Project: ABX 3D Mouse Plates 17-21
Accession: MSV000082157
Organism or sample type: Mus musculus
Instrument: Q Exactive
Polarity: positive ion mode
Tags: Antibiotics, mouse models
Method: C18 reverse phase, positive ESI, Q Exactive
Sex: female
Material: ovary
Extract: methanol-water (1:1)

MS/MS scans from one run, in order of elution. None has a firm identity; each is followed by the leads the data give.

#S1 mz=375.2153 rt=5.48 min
69.0705:7[C5H9+] 71.0859:5[C5H11+] 79.0542:6[C6H7+] 81.0703:8[C6H9+] 91.0546:7[C7H7+] 93.0693:6[C7H9+] 97.0651:5[C6H9O+] 99.0803:7[C6H11O+] 100.8948:6 105.0700:7[C8H9+] 126.1272:5 129.0698:8[C10H9+] 131.0857:11[C10H11+] 133.0630:6[C7H10NaO+] 171.1179:8[C13H15+] 187.1109:6[C13H15O+] 375.2149:100[C20H32NaO5+ (precursor)]
Interpretation: The ion is C20H32NaO5+. This scan alone may not settle the call.
Chance of each structure for C20H32O5 [M+Na]+: 0.21 Thromboxane A2, CCCCCC(O)C=CC1OC2CC(O2)C1CC=CCCCC(=O)O; 0.03 Levuglandin D2, CCCCCC(O)C=CC(C(C)=O)C(C=O)CC=CCCCC(=O)O; 0.03 CCCCCC=CC=CC1CC(C(O)CC=CCCCC(=O)O)OO1; 0.73 not listed

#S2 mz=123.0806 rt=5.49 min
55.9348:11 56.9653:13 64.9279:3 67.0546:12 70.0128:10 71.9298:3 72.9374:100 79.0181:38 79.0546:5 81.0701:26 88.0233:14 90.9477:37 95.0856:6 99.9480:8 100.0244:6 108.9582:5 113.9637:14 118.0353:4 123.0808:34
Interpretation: Likely formula C8H10O ([M+H]+, ion C8H11O+). Some main peaks are unassigned, so the spectrum may be mixed.

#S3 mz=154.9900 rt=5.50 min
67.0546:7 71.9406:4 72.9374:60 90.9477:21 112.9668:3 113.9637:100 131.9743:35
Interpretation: Likely inorganic or metal-containing ion.

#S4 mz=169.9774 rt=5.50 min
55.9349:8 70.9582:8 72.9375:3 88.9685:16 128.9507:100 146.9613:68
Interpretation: Likely inorganic or metal-containing ion.

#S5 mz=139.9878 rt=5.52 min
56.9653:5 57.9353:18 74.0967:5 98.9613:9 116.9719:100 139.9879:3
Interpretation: Likely inorganic or metal-containing ion. This scan alone may not settle the call.

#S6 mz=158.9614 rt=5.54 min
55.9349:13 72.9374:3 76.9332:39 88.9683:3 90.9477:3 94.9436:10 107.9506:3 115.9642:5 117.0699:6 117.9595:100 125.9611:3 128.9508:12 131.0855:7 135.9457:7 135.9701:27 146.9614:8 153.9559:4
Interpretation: Likely inorganic or metal-containing ion.

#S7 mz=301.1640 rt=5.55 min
55.0547:63[C4H7+] 57.0339:36[C3H5O+] 67.0546:35[C5H7+] 69.0703:25[C5H9+] 71.0131:5[C3H3O2+] 79.0544:30[C6H7+] 81.0702:38[C6H9+] 83.0492:9[C5H7O+] 83.0857:21[C6H11+] 85.0285:39[C4H5O2+] 87.0441:21[C4H7O2+] 91.0545:8[C7H7+] 93.0699:9[C7H9+] 95.0855:17[C7H11+] 97.1013:100[C7H13+] 103.0390:29[C4H7O3+] 105.0701:9[C8H9+] 107.0858:38[C8H11+] 109.1014:8[C8H13+] 119.0858:7[C9H11+] 121.1008:5[C9H13+] 123.0800:4[C8H11O+] 125.0961:96[C8H13O+] 131.0857:17[C10H11+] 133.1011:6[C10H13+] 143.1075:9[C8H15O2+] 145.1014:9[C11H13+] 163.1117:8[C11H15O+] 171.1167:6[C13H15+] 199.1331:17[C11H19O3+] 245.0471:28 255.8819:6 257.1390:7[C13H21O5+ (loss of C2H4O)] 261.0207:5 283.2082:6 301.1635:39[C15H25O6+ (precursor)]
Interpretation: Likely formula C15H24O6 ([M+H]+, ion C15H25O6+). This scan alone may not settle the call.
Chance of each structure for C15H24O6 [M+H]+: 0.41 bis(oxiran-2-ylmethyl) nonanedioate, O=C(CCCCCCCC(=O)OCC1CO1)OCC1CO1; 0.59 not listed

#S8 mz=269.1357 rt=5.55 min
55.0548:5[C4H7+] 57.0340:14[C3H5O+] 67.0547:29[C5H7+] 69.0703:14[C5H9+] 70.0843:3 78.0797:3 79.0544:9[C6H7+] 81.0701:41[C6H9+] 83.0858:7[C6H11+] 91.0543:5[C7H7+] 93.0700:26[C7H9+] 95.0494:4[C6H7O+] 95.0856:6[C7H11+] 99.0801:4[C6H11O+] 105.0391:3 107.0854:14[C8H11+] 109.0651:4[C7H9O+] 112.0698:3 121.1011:15[C9H13+] 129.0548:6[C6H9O3+] 129.1652:4 131.0851:5[C10H11+] 133.1012:6[C10H13+] 135.1173:5[C10H15+] 149.1328:19[C11H17+] 156.1008:3 159.1172:19 177.1266:4[C12H17O+ (loss of H5NaO4)] 193.7980:4 243.0314:5 245.0475:26 246.0510:7 269.1364:100[C12H22NaO5+ (precursor)]
Interpretation: Tentative composition C12H22NaO5+. Another ion of the same compound would help confirm this.

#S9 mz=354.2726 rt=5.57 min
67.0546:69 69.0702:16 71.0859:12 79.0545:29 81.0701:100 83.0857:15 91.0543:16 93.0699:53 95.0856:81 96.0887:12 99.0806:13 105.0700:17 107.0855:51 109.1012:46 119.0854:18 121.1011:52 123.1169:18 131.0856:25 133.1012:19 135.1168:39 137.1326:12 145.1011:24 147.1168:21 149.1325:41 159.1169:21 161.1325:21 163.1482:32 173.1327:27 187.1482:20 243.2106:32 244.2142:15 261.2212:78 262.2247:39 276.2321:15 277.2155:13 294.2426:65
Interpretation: Fragments with one fitting formula: 149.1325 C11H17+, 147.1168 C11H15+, 145.1011 C11H13+, 137.1326 C10H17+, 135.1168 C10H15+, 133.1012 C10H13+, 131.0856 C10H11+, 123.1169 C9H15+, 121.1011 C9H13+, 119.0854 C9H11+, 109.1012 C8H13+, 107.0855 C8H11+, 105.0700 C8H9+, 99.0806 C6H11O+, 95.0856 C7H11+, 93.0699 C7H9+, 91.0543 C7H7+, 83.0857 C6H11+, 81.0701 C6H9+, 79.0545 C6H7+, 71.0859 C5H11+, 69.0702 C5H9+, 67.0546 C5H7+. Formula: undetermined. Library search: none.

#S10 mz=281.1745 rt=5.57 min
55.0546:6[C4H7+] 57.0339:17[C3H5O+] 61.0289:13[C2H5O2+] 67.0545:14[C5H7+] 69.0338:39[C4H5O+] 69.0701:5[C5H9+] 71.0129:7[C3H3O2+] 79.0541:11[C6H7+] 81.0337:7[C5H5O+] 81.0702:37[C6H9+] 83.0493:19[C5H7O+] 85.0285:15[C4H5O2+] 91.0390:6[C3H7O3+] 91.0541:15[C7H7+] 93.0699:29[C7H9+] 95.0858:25[C7H11+] 97.0649:6[C6H9O+] 105.0696:7[C8H9+] 107.0493:26[C7H7O+] 107.0856:52[C8H11+] 109.1010:11[C8H13+] 111.0806:7[C7H11O+] 117.0698:8[C9H9+] 119.0854:17[C9H11+] 121.1014:6[C9H13+] 131.0850:7[C10H11+] 133.1016:5[C10H13+] 135.0804:100[C9H11O+] 135.1167:18[C10H15+] 149.1328:13[C11H17+] 159.1168:16[C12H15+] 177.1278:27[C12H17O+] 185.1324:4[C14H17+ (loss of C2H8O4)] 187.1119:8[C13H15O+ (loss of C3H10O3)] 249.1479:5[C15H21O3+ (loss of CH4O)] 259.0620:16
Interpretation: Tentative composition C16H25O4+.
Chance of each structure for C16H24O4 [M+H]+: 0.12 CC1CCCC=CC2CC(O)CC2C(O)C=CC(=O)O1; 0.88 not listed

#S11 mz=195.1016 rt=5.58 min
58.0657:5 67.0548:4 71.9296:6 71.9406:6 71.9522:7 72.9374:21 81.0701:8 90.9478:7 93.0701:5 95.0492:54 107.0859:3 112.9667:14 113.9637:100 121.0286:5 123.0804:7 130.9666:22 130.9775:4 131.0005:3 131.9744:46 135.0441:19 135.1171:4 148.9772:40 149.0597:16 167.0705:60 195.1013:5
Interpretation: Likely formula C11H14O3 ([M+H]+, ion C11H15O3+). Some main peaks are unassigned, so the spectrum may be mixed.

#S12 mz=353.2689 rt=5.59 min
67.0546:73[C5H7+] 69.0703:13[C5H9+] 71.0858:13[C5H11+] 79.0544:26[C6H7+] 81.0701:93[C6H9+] 83.0857:12[C6H11+] 91.0543:15[C7H7+] 93.0699:52[C7H9+] 95.0855:85[C7H11+] 99.0804:12[C6H11O+] 105.0699:18[C8H9+] 107.0856:45[C8H11+] 109.1012:42[C8H13+] 117.0698:11[C9H9+] 119.0855:18[C9H11+] 121.1012:47[C9H13+] 123.1168:24[C9H15+] 131.0855:30[C10H11+] 133.1012:19[C10H13+] 135.1169:40[C10H15+] 137.1328:15[C10H17+] 145.1012:27[C11H13+] 147.1169:22[C11H15+] 149.1326:46[C11H17+] 159.1169:25[C12H15+] 161.1327:22[C12H17+] 163.1484:29[C12H19+] 173.1326:34[C13H17+] 177.1639:11[C13H21+] 187.1481:21[C14H19+] 243.2108:44[C18H27+] 261.2211:100[C18H29O+ (loss of C3H8O3)] 276.2322:14 277.2160:11[C18H29O2+ (loss of C3H8O2)] 294.2423:54 353.2691:14[C21H37O4+ (precursor)]
Interpretation: Tentatively the lipid MG 18:3 (C21H36O4, [M+H]+).

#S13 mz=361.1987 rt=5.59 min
58.9617:2 79.0543:3[C6H7+] 81.0702:5[C6H9+] 93.0703:3[C7H9+] 119.0859:3[C9H11+] 131.0857:3[C10H11+] 157.1015:3[C12H13+] 181.1018:3[C14H13+] 187.0733:3[C10H12NaO2+] 237.1108:16[C11H18NaO4+] 275.1617:17[C15H24NaO3+ (loss of C4H6O2)] 315.1577:10[C17H24NaO4+ (loss of C2H6O)] 361.1987:100[C19H30NaO5+ (precursor)]
Interpretation: Tentative composition C19H30NaO5+.
Chance of each structure for C19H30O5 [M+Na]+: 0.10 Lapiferine, CC=CC(=O)OC1CC2OC2C(O)C2(C)CCC(O)(C(C)C)C12C; 0.05 CCOC1OC=C(C=C(C)C=O)C(CC2OCC(C)(C)CO2)C1C; 0.85 not listed

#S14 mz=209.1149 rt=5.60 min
55.0547:3 67.0546:19[C5H7+] 69.0701:11[C5H9+] 79.0545:17[C6H7+] 81.0337:11[C5H5O+] 81.0701:60[C6H9+] 84.9598:3 85.0647:5[C5H9O+] 91.0541:4[C7H7+] 93.0699:54[C7H9+] 95.0855:44[C7H11+] 105.0700:5[C8H9+] 107.0492:5[C7H7O+] 107.0856:18[C8H11+] 109.1014:5[C8H13+] 117.0699:5[C9H9+ (loss of CH9NaO3)] 117.9595:100 118.9597:3 118.9674:6 121.1012:14[C9H13+ (loss of CH5NaO3)] 126.9552:4 131.0859:3 133.1011:11[C10H13+ (loss of H5NaO3)] 135.1168:40[C10H15+ (loss of H3NaO3)] 135.9703:26 145.1017:4 149.0956:4 149.1324:29 159.1172:20 163.1121:4 167.9865:4 177.1275:19 185.9277:5 185.9975:14 203.9389:17 209.1166:26[C10H18NaO3+ (precursor)]
Interpretation: Likely formula C10H18O3 ([M+Na]+, ion C10H18NaO3+). Another ion of the same compound would help confirm this.

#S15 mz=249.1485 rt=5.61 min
55.0547:12[C4H7+] 67.0545:53[C5H7+] 79.0545:46[C6H7+] 81.0701:75[C6H9+] 83.0493:17[C5H7O+] 83.0855:12[C6H11+] 91.0542:40[C7H7+] 93.0700:73[C7H9+] 95.0493:31[C6H7O+] 95.0856:86[C7H11+] 97.0649:13[C6H9O+] 105.0699:31[C8H9+] 107.0489:55[C7H7O+] 107.0854:53[C8H11+] 109.1012:34[C8H13+] 119.0858:43[C9H11+] 121.0654:16[C8H9O+] 121.1013:46[C9H13+] 123.0799:25[C8H11O+] 131.0851:27[C10H11+] 133.0649:26[C9H9O+] 133.1011:33[C10H13+] 135.1170:33[C10H15+] 137.0960:53[C9H13O+] 147.0812:12[C10H11O+] 149.1330:15[C11H17+] 171.1165:12[C13H15+ (loss of C2H6O3)] 185.9274:17 203.9384:44 205.1228:28[C13H17O2+ (loss of C2H4O)] 208.9439:71 226.8972:12 226.9541:100 231.1380:17[C15H19O2+ (loss of H2O)] 231.2117:14 249.1493:53[C15H21O3+ (precursor)]
Interpretation: Tentative composition C15H21O3+. This scan alone may not settle the call.
Chance of each structure for C15H20O3 [M+H]+: 0.21 CCCCCC(=O)C=CC1=CCC2OC(=O)CC12; 0.79 not listed

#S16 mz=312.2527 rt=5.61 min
67.0546:9[C5H7+] 71.9297:6 91.0543:8[C7H7+] 93.0696:8[C7H9+] 97.1010:12[C7H13+] 130.1254:6 276.2326:7[C18H30NO+ (loss of 2 H2O)] 292.2280:12 294.2419:100[C18H32NO2+ (loss of H2O)] 312.2528:32[C18H34NO3+ (precursor)]
Interpretation: Likely formula C18H33NO3 ([M+H]+, ion C18H34NO3+).
